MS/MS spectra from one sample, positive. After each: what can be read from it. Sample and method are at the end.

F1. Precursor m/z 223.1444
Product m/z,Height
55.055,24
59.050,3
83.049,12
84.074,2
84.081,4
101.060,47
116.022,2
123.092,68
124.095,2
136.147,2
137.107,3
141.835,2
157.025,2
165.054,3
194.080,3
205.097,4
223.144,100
Best ion formula, uncertain: C12H19N2O2+. (p = 0.84). tR 0.5 min.
Fragment ions: m/z 55.055 C4H7+; m/z 59.050 C3H7O+; m/z 83.049 C5H7O+; m/z 84.081 C5H10N+; m/z 101.060 C5H9O2+; m/z 123.092 C7H11N2+; m/z 137.107 C8H13N2+; m/z 223.144 precursor

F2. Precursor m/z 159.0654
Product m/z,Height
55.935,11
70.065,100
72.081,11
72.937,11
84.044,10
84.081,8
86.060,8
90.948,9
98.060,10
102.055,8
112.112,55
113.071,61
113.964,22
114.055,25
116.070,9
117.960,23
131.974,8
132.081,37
Small ions: 114.055 C5H8NO2+, 113.071 C5H9N2O+, 102.055 C4H8NO2+, 98.060 C5H8NO+, 86.060 C4H8NO+, 84.044 C4H6NO+. tR 0.5 min.

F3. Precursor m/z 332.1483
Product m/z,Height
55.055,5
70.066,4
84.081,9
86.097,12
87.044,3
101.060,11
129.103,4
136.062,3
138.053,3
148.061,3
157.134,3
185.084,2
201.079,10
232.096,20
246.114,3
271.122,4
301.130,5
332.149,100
Best ion formula, uncertain: C18H22NO5+. A better scan would help confirm this. (p = 0.80). tR 0.5 min.
Structure candidates for C18H21NO5 [M+H]+, most likely first: Undulatine, COc1c2c(cc3c1OCO3)C13CCN(C2)C1CC(OC)C1OC13, p=24%; not listed, p=76%
Fragment ions: m/z 55.055 C4H7+; m/z 70.066 C4H8N+; m/z 84.081 C5H10N+; m/z 86.097 C5H12N+; m/z 87.044 C4H7O2+; m/z 101.060 C5H9O2+; m/z 148.061 C5H10NO4+; m/z 185.084 C12H11NO+•; m/z 201.079 C12H11NO2+•; m/z 232.096 C13H14NO3+; m/z 301.130 C17H19NO4+•; m/z 332.149 precursor

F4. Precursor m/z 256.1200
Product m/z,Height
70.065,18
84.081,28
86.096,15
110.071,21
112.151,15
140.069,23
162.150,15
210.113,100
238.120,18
Small ions: 110.071 C5H8N3+, 86.096 C5H12N+, 84.081 C5H10N+, 70.065 C4H8N+. tR 0.6 min.

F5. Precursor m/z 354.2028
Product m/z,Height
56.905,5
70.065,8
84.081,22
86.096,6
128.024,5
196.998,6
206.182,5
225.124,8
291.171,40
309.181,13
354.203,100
Best ion formula, uncertain: C17H28N3O5+. (p = 0.64). tR 0.6 min.
Fragment ions: m/z 70.065 C4H8N+; m/z 84.081 C5H10N+; m/z 86.096 C5H12N+; m/z 225.124 C11H17N2O3+; m/z 291.171 C16H23N2O3+; m/z 309.181 C16H25N2O4+; m/z 354.203 precursor

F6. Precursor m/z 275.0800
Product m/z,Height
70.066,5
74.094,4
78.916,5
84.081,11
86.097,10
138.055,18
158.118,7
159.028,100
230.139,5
Small ions: 158.118 C8H16NO2+, 138.055 C7H8NO2+, 86.097 C5H12N+, 84.081 C5H10N+. tR 0.6 min.

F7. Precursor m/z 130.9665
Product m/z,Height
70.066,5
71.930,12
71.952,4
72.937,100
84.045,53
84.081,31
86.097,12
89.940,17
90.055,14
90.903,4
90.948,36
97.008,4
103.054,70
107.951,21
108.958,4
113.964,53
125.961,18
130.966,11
Reads as iron adduct ion (FeC2H5NO2+). (p = 0.97). tR 0.6 min.

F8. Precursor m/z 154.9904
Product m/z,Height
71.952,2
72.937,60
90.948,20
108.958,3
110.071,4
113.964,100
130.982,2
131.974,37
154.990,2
Likely inorganic or metal-containing ion. (p = 0.80). tR 0.6 min.

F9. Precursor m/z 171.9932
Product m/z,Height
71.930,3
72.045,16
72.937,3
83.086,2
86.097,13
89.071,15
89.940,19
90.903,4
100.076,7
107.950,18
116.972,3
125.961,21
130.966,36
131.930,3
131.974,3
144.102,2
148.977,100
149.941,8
Likely inorganic or metal-containing ion. (p = 0.80). tR 0.6 min.

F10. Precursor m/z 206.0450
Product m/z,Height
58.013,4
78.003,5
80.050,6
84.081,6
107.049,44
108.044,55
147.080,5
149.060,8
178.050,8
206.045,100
Best ion formula, uncertain: C10H8NO4+. (p = 0.88). tR 0.6 min.
Structure candidates for C10H7NO4 [M+H]+, most likely first: xanthurenic acid, O=C(O)c1cc(O)c2cccc(O)c2n1, p=43%; not listed, p=57%
Fragment ions: m/z 107.049 C7H7O+; m/z 108.044 C6H6NO+; m/z 178.050 C9H8NO3+; m/z 206.045 precursor

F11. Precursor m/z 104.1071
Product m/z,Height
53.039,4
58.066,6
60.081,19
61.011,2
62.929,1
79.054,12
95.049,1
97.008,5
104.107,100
Likely Choline, C[N+](C)(C)CCO (C5H14NO, [M]+). (p = 0.86). tR 0.6 min.
Structure candidates for C5H14NO [M]+, most likely first: Choline, C[N+](C)(C)CCO, p=86%; not listed, p=14%
Fragment ions: m/z 53.039 C4H5+; m/z 58.066 C3H8N+ dimethyliminium; m/z 60.081 C3H10N+ protonated trimethylamine; m/z 104.107 precursor

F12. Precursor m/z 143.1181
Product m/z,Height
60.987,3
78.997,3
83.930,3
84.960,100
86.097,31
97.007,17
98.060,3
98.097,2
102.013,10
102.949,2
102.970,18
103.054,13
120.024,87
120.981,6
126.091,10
Likely formula C7H14N2O ([M+H]+, ion C7H15N2O+). Much of the strong signal is not assigned to this ion. tR 0.6 min.

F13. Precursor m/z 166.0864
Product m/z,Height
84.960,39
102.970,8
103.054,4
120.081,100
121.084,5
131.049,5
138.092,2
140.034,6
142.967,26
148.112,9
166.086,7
Likely Phenylalanine, NC(Cc1ccccc1)C(=O)O (C9H11NO2, [M+H]+). (p = 0.85). tR 0.7 min.
Structure candidates for C9H11NO2 [M+H]+, most likely first: Phenylalanine, NC(Cc1ccccc1)C(=O)O, p=85%; not listed, p=15%
Fragment ions: m/z 120.081 C8H10N+ phenylalanine immonium; m/z 131.049 C9H7O+; m/z 166.086 precursor

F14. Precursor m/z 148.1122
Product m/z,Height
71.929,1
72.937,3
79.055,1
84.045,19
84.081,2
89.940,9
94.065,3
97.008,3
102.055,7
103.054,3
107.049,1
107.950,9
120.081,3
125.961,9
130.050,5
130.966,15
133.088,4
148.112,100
Best ion formula, uncertain: C10H14N+. This ion alone may not settle the call. tR 0.7 min.

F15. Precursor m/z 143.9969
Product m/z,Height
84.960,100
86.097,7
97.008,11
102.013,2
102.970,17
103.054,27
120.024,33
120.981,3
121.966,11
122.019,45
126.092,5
Likely inorganic or metal-containing ion. A better scan would help confirm this. (p = 0.78). tR 0.7 min.

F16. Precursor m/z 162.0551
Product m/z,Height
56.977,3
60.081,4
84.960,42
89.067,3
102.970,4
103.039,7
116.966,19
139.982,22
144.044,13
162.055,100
Likely metal adduct ion. (p = 0.53). tR 0.7 min.

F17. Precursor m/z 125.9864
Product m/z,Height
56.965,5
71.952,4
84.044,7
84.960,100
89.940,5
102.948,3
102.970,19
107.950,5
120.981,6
Reads as calcium adduct ion (CaC3H4NO2+). (p = 0.65). tR 0.7 min.

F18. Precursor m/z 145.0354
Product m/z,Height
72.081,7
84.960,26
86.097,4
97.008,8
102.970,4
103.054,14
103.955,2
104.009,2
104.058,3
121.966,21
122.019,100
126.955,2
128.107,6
Not annotated. tR 0.7 min.

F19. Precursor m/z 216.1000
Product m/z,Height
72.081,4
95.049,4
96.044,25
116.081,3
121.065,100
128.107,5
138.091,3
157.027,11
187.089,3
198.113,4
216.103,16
Likely formula C13H13NO2 ([M+H]+, ion C13H14NO2+). (p = 0.85). tR 0.7 min.
Fragment ions: m/z 95.049 C6H7O+; m/z 96.044 C5H6NO+; m/z 121.065 C8H9O+; m/z 216.103 precursor

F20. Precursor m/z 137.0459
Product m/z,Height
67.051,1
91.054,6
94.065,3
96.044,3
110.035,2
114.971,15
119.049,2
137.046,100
Best ion formula, uncertain: C5H5N4O+. tR 0.8 min.

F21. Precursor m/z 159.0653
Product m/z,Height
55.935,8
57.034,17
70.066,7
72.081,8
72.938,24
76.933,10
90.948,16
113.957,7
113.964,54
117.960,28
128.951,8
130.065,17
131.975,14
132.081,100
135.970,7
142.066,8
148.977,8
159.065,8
Best ion formula, uncertain: C7H11O4+. The call may need more than this one scan. Much of the strong signal is not assigned to this ion. tR 0.9 min.

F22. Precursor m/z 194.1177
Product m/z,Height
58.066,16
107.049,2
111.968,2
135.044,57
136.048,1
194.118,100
Tentatively (4-carboxyphenyl)methyl-trimethylazanium, C[N+](C)(C)Cc1ccc(C(=O)O)cc1 (C11H16NO2, [M]+). (p = 0.58). tR 0.9 min.
Structure candidates for C11H16NO2 [M]+, most likely first: (4-carboxyphenyl)methyl-trimethylazanium, C[N+](C)(C)Cc1ccc(C(=O)O)cc1, p=58%; (3-carboxyphenyl)methyl-trimethylazanium, C[N+](C)(C)Cc1cccc(C(=O)O)c1, p=6%; not listed, p=36%
Fragment ions: m/z 58.066 C3H8N+; m/z 135.044 C8H7O2+; m/z 194.118 precursor

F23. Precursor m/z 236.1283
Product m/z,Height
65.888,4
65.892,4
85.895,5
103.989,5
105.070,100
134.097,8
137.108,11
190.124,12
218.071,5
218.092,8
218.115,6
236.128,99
Composition C13H18NO3+; not identified further. A better scan would help confirm this. (p = 0.97). tR 1.0 min.
Fragment ions: m/z 105.070 C8H9+; m/z 134.097 C9H12N+; m/z 190.124 C12H16NO+; m/z 236.128 precursor

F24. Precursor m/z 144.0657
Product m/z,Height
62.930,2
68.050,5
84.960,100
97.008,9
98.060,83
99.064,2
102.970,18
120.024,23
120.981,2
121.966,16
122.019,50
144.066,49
Neutral losses: CH2O2 to 98.060. Small ions: 98.060 C5H8NO+. tR 1.0 min.

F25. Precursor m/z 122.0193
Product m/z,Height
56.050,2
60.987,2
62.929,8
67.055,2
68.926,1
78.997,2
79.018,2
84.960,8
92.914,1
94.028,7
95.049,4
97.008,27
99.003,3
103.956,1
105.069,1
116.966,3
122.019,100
Not annotated. tR 1.0 min.

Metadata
Organism or sample type: Rattus
Acquired on: Q Exactive
Preparation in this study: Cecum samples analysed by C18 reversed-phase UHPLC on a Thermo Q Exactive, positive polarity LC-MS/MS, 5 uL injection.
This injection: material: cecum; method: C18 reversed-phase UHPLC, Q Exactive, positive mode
Title: SEED - Rat Cecum
Accession: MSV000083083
